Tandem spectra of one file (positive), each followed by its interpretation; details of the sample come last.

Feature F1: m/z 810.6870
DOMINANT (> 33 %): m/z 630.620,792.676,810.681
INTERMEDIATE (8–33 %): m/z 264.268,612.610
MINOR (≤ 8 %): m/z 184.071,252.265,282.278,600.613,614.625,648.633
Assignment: Tentatively the lipid HexCer 42:2;O2 (C48H91NO8, [M+H]+). Retention 8.0 min.
Annotated peaks: 264.268 C18H34N+; 612.610 C42H78NO+; 630.620 C42H80NO2+; 648.633 C42H82NO3+; 792.676 C48H90NO7+; 810.681 C48H92NO8+ precursor

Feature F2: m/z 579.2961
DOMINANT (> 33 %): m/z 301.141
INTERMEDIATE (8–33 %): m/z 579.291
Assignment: Composition C32H44NaO8+; not identified further. This scan alone may not settle the call. Retention 8.1 min.

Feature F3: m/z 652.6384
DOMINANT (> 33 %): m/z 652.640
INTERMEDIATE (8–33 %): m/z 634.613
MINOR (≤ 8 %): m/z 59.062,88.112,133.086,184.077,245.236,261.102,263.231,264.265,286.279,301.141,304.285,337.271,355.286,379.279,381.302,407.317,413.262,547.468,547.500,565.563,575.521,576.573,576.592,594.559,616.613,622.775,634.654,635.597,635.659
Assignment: Mass differences fit 2 H2O to 616.613. Small ions: 88.112 C5H14N+. Retention 8.1 min.

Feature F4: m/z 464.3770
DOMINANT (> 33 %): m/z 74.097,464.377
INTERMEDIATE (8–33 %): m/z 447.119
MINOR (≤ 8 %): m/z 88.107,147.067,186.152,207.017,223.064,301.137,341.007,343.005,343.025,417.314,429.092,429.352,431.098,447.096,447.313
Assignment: Ion formula probably C28H50NO4+. This scan alone may not settle the call. Retention 8.1 min.
Annotated peaks: 74.097 C4H12N+; 464.377 C28H50NO4+ precursor

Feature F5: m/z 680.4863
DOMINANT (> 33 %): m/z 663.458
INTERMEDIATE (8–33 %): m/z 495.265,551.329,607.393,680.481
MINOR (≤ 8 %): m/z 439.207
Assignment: Likely Tris(2,4-di-tert-butylphenyl)phosphate, CC(C)(C)c1ccc(OP(=O)(Oc2ccc(C(C)(C)C)cc2C(C)(C)C)Oc2ccc(C(C)(C)C)cc2C(C)(C)C)c(C(C)(C)C)c1 or a close isomer (C42H63O4P, [M+NH4]+). Class: Organic phosphoric acids and derivatives. Retention 8.1 min.
Annotated peaks: 495.265 C30H40O4P+; 551.329 C34H48O4P+; 607.393 C38H56O4P+; 663.458 C42H64O4P+; 680.481 C42H67NO4P+ precursor
Structure candidates for C42H63O4P [M+NH4]+, most likely first: Tris(2,4-di-tert-butylphenyl)phosphate, CC(C)(C)c1ccc(OP(=O)(Oc2ccc(C(C)(C)C)cc2C(C)(C)C)Oc2ccc(C(C)(C)C)cc2C(C)(C)C)c(C(C)(C)C)c1, p=39%; other, p=61%

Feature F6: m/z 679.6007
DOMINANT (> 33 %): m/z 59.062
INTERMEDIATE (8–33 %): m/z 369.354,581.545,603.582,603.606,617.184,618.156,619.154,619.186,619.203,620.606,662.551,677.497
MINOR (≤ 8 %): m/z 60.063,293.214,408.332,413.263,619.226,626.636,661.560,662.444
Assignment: Ion formula probably C41H79N2O5+. This ion alone may not settle the call. Retention 8.2 min.

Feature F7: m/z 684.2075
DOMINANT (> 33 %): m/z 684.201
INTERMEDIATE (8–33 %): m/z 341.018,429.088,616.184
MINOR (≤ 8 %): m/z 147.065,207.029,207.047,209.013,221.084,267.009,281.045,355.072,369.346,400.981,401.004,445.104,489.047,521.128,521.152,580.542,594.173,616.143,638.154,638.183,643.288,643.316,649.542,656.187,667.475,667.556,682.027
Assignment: Reads as siloxane background ion. This scan alone may not settle the call. Retention 8.2 min.

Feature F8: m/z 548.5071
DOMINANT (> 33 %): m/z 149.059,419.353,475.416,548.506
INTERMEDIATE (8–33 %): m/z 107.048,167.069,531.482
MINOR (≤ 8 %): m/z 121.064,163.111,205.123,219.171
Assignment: Likely Irganox 1076, CCCCCCCCCCCCCCCCCCOC(=O)CCc1cc(C(C)(C)C)c(O)c(C(C)(C)C)c1 or a close isomer (C35H62O3, [M+NH4]+). Class: Fatty Acyls. Retention 8.2 min.
Annotated peaks: 107.048 C7H7O+; 149.059 C9H9O2+; 163.111 C11H15O+; 167.069 C9H11O3+; 419.353 C27H47O3+; 475.416 C31H55O3+; 548.506 C35H66NO3+ precursor
Structure candidates for C35H62O3 [M+NH4]+, most likely first: Irganox 1076, CCCCCCCCCCCCCCCCCCOC(=O)CCc1cc(C(C)(C)C)c(O)c(C(C)(C)C)c1, p=77%; octadecyl 3-(2,3-ditert-butyl-4-hydroxyphenyl)propanoate, CCCCCCCCCCCCCCCCCCOC(=O)CCc1ccc(O)c(C(C)(C)C)c1C(C)(C)C, p=3%; other, p=20%

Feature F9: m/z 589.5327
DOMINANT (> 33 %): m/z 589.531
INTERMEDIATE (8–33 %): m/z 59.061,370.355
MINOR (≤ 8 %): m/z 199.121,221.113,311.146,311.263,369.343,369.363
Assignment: Ion formula probably C37H69N2O3+. This ion alone may not settle the call. Retention 8.3 min.
Annotated peaks: 59.061 C2H7N2+; 199.121 C13H15N2+; 369.343 C22H45N2O2+; 589.531 C37H69N2O3+ precursor

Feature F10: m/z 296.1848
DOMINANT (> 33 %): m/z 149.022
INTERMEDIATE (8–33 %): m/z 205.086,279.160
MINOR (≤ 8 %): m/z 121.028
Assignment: Likely Dibutyl phthalate, CCCCOC(=O)c1ccccc1C(=O)OCCCC or a close isomer (C16H22O4, [M+NH4]+). Class: Benzene and substituted derivatives. Retention 8.3 min.
Annotated peaks: 149.022 C8H5O3+; 279.160 C16H23O4+
Structure candidates for C16H22O4 [M+NH4]+, most likely first: Dibutyl phthalate, CCCCOC(=O)c1ccccc1C(=O)OCCCC, p=45%; Diisobutyl phthalate, CC(C)COC(=O)c1ccccc1C(=O)OCC(C)C, p=3%; other, p=52%

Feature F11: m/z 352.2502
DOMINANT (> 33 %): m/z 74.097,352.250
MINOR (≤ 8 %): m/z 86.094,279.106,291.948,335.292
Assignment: Composition C20H34NO4+; not identified further. This scan alone may not settle the call. Retention 8.3 min.
Annotated peaks: 74.097 C4H12N+; 352.250 C20H34NO4+ precursor

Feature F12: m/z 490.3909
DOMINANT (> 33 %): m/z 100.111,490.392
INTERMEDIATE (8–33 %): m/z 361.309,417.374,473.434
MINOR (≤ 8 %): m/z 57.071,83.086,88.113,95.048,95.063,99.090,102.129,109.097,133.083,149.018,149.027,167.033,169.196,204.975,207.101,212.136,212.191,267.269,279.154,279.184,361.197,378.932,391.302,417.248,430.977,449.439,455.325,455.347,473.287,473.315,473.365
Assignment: Ion formula probably C30H52NO4+. Retention 8.5 min.
Annotated peaks: 83.086 C6H11+; 95.048 C6H7O+; 100.111 C6H14N+; 361.309 C24H41O2+; 391.302 C28H39O+; 417.374 C28H49O2+; 455.347 C30H47O3+; 490.392 C30H52NO4+ precursor

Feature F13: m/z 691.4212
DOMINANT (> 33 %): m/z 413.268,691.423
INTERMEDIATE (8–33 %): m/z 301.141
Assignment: Ion formula probably C40H60NaO8+. Retention 8.5 min.

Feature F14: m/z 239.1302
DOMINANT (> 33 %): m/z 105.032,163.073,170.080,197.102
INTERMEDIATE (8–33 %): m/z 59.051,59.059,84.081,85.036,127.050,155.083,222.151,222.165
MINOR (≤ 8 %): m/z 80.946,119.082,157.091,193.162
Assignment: Small ions: 84.081 C5H10N+, 59.059 C2H7N2+. Retention 8.6 min.

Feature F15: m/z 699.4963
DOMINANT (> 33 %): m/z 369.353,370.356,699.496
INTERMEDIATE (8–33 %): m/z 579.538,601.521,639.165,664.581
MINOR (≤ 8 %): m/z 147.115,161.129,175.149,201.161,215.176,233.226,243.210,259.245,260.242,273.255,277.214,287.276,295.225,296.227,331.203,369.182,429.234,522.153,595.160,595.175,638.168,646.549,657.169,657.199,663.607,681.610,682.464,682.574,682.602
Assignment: Likely the lipid PA 34:0 (C37H73O8P, [M+Na]+). Retention 8.6 min.
Annotated peaks: 369.353 C27H45+; 601.521 C37H70NaO4+; 699.496 C37H73NaO8P+ precursor

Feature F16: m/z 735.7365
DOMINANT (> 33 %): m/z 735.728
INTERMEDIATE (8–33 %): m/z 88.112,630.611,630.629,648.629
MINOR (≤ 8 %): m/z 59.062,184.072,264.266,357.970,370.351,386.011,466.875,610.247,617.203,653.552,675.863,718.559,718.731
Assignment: Candidate ion formulas, none certain: C47H95N2O3+ (47% of fragment height). Small ions: 88.112 C5H14N+. Retention 8.6 min.

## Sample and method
Sample origin: Mus musculus
Time: 24 weeks of age
Material: plasma
Strain: C57BL/6
Treatment: high-fat diet plus streptozotocin, diet reversed to control
Project: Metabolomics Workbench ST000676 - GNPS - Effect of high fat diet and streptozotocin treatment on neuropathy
